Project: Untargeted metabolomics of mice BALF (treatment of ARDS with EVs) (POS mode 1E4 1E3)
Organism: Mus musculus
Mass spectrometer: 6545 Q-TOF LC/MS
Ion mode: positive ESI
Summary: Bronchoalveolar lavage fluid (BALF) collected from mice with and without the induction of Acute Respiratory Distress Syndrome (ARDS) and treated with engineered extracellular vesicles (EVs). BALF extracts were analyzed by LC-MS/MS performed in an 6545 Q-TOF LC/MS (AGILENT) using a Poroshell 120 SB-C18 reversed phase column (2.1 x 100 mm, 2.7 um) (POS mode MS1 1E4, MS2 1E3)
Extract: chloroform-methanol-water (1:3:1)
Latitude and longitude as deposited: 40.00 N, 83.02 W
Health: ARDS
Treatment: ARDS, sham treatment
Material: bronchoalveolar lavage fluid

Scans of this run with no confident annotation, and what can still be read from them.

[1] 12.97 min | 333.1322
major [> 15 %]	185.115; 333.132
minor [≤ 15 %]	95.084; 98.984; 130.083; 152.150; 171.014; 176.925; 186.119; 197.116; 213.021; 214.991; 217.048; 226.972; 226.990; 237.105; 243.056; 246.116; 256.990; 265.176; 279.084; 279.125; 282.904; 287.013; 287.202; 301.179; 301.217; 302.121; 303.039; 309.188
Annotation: Ion formula probably C16H22NaO6+.
Assigned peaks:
m/z 185.115 C8H18NaO3+
m/z 333.132 C16H22NaO6+ (precursor)

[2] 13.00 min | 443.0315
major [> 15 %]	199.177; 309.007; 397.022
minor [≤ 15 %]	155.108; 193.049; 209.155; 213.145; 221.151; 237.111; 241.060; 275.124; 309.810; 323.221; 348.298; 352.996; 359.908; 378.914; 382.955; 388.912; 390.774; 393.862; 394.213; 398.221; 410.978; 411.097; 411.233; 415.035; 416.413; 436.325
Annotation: Ion formula probably C19H17Cl2O8+.

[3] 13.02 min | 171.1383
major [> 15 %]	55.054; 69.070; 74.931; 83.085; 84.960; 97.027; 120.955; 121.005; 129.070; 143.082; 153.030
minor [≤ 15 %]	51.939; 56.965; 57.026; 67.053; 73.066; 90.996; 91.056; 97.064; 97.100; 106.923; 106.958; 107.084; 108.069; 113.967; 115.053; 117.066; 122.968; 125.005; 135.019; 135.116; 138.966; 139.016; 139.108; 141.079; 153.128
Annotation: Ion formula probably C10H19O2+. Some main peaks are unassigned, so the spectrum may be mixed.

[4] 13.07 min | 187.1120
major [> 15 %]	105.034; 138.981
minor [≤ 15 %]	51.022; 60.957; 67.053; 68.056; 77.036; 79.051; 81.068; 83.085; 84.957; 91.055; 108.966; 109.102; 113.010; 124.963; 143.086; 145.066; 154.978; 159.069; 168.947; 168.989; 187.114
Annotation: C13H15O+; most likely C13H14O as [M+H]+. No structure assigned.
Assigned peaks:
m/z 83.085 C6H11+
m/z 91.055 C7H7+ (C6H8O lost)
m/z 105.034 C7H5O+ (C6H10 lost)
m/z 143.086 C11H11+ (C2H4O lost)
m/z 145.066 C10H9O+ (C3H6 lost)
m/z 187.114 C13H15O+ (precursor)

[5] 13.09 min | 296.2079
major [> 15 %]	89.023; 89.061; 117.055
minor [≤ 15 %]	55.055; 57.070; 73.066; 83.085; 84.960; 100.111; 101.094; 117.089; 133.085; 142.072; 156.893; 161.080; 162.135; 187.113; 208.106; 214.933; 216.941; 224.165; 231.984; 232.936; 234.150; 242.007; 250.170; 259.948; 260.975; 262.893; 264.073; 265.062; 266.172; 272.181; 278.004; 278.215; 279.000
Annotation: Ion formula probably C13H30NO6+.
Assigned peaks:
m/z 55.055 C4H7+
m/z 57.070 C4H9+
m/z 73.066 C4H9O+
m/z 83.085 C6H11+
m/z 89.023 C3H5O3+
m/z 117.055 C5H9O3+
m/z 133.085 C6H13O3+
m/z 224.165 C13H22NO2+ (H8O4 lost)

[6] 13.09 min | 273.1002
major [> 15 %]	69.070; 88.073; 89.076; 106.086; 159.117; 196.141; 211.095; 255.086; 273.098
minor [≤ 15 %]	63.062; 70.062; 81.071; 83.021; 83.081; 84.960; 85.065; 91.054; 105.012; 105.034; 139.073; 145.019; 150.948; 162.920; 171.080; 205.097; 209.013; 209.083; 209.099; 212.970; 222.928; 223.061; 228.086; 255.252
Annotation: Losses from the precursor: CH2O2 + H2O to 209.083. Formula: undetermined. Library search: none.

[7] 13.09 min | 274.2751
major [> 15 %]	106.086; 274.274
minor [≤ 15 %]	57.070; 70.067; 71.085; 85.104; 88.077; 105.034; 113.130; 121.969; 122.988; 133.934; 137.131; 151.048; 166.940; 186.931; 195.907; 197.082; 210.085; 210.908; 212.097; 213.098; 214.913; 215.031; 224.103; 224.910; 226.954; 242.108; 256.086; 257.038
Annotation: C16H36NO2+; most likely C16H35NO2 as [M+H]+. No structure assigned.
Assigned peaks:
m/z 57.070 C4H9+
m/z 71.085 C5H11+
m/z 88.077 C4H10NO+
m/z 106.086 C4H12NO2+
m/z 274.274 C16H36NO2+ (precursor)
Ranked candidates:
Lauryldiethanolamine, CCCCCCCCCCCCN(CCO)CCO as [M+H]+, p=0.26
Palmitic acid, CCCCCCCCCCCCCCCC(=O)O as [M+NH4]+, p=0.11
Methyl pentadecanoate, CCCCCCCCCCCCCCC(=O)OC as [M+NH4]+, p=0.03
none of these, p=0.60

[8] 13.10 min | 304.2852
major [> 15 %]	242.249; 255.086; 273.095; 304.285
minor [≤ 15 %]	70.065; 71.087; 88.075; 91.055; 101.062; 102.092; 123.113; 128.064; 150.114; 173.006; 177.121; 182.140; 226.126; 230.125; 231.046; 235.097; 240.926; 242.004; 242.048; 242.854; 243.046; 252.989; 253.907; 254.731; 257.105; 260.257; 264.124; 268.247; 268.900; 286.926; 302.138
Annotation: C17H38NO3+; most likely C17H37NO3 as [M+H]+. No structure assigned.
Assigned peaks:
m/z 102.092 C5H12NO+
m/z 242.249 C15H32NO+ (C2H6O2 lost)
m/z 304.285 C17H38NO3+ (precursor)
Ranked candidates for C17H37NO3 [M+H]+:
CCCCCCCCCCCN(CCO)CCOCCO (in silico), p=0.10
none of these, p=0.90

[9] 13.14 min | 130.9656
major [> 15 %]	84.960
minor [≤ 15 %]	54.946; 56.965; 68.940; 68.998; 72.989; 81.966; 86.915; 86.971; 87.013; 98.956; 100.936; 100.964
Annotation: Reads as inorganic or metal-containing ion.

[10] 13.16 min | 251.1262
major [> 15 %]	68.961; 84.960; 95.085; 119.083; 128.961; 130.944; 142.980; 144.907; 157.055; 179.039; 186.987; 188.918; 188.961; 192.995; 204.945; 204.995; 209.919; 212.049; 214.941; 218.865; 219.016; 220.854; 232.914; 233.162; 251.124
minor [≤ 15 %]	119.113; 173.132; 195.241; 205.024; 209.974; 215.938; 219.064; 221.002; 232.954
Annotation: Losses from the precursor: C5H8O4 to 119.083. Formula: undetermined. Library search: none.

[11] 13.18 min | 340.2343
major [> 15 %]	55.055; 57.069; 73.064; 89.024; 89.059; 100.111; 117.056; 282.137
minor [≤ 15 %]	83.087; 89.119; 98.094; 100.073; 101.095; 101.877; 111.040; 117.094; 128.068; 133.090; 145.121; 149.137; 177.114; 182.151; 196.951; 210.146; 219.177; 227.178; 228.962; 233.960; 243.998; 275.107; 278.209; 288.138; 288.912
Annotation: Ion formula probably C15H34NO7+. Another ion of the same compound would help confirm this.
Assigned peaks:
m/z 55.055 C4H7+
m/z 57.069 C4H9+
m/z 73.064 C4H9O+
m/z 89.024 C3H5O3+
m/z 89.059 C4H9O2+

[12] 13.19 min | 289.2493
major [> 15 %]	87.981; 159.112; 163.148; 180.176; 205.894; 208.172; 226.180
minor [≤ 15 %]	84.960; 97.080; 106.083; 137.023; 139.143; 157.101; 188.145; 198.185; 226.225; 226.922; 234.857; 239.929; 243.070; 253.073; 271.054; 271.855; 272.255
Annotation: Ion formula probably C15H33N2O3+.

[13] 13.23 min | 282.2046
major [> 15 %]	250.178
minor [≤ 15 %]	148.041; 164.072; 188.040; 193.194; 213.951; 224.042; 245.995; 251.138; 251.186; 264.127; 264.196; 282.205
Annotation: Losses from the precursor: CH4O to 250.178. Tentative formulas, best first: C14H29NNaO3+ 0.08. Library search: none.

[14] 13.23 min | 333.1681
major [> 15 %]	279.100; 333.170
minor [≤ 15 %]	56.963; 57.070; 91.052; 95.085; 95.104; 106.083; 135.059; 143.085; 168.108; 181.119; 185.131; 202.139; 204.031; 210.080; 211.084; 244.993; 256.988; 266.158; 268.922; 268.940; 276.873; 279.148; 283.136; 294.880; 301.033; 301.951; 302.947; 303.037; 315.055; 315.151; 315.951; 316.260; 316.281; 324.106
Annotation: Formula: undetermined. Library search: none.

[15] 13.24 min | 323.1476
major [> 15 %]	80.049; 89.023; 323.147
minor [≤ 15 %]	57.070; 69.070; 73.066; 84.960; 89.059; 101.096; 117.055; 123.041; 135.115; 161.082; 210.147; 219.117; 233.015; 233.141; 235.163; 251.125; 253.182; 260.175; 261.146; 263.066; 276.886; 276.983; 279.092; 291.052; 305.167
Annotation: Formula: undetermined. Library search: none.

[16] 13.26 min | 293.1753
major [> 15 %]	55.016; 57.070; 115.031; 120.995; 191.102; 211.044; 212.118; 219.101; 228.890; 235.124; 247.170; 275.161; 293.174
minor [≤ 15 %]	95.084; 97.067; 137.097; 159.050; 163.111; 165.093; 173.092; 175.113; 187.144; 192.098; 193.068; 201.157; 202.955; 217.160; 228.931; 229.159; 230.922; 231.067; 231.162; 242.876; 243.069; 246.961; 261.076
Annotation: Composition C17H25O4+; not identified further.
